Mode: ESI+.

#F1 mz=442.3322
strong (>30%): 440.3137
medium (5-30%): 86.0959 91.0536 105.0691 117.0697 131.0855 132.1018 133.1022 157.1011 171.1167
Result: Ion formula probably C28H44NO3+. It comes off at 8.0 min.

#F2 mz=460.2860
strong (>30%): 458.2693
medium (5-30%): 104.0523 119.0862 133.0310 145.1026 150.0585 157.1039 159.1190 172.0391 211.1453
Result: By mass alone: 119.0862 C9H11+. No formula scored well. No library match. It comes off at 7.8 min.

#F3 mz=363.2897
strong (>30%): 179.1435 [C12H19O+]
medium (5-30%): 109.0626 123.0801 [C8H11O+] 180.1446 331.2642 [C22H35O2+ (loss of CH4O)] 363.2912 [precursor]
weak (<5%): 81.0697 95.0862 193.1575 307.2315
Result: [M+H]+ of C23H38O3; a weak lead is methyl 11-(3,4-dimethyl-5-pentylfuran-2-yl)undec-10-enoate, CCCCCc1oc(C=CCCCCCCCCC(=O)OC)c(C)c1C or something close to it. Likely class: Fatty Acyls. It comes off at 8.2 min.
Possible structures for C23H38O3 [M+H]+ (probability): methyl 11-(3,4-dimethyl-5-pentylfuran-2-yl)undec-10-enoate, CCCCCc1oc(C=CCCCCCCCCC(=O)OC)c(C)c1C, p=0.55; other, p=0.45

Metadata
Sample origin: Kyphosus hawaiiensis
Instrument: maXis
Preparation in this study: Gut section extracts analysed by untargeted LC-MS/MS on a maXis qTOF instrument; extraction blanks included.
Setting: farmed
Treatment: mixed Sargassum and Gracilaria diet
Material: gut (foregut or midgut)
Project: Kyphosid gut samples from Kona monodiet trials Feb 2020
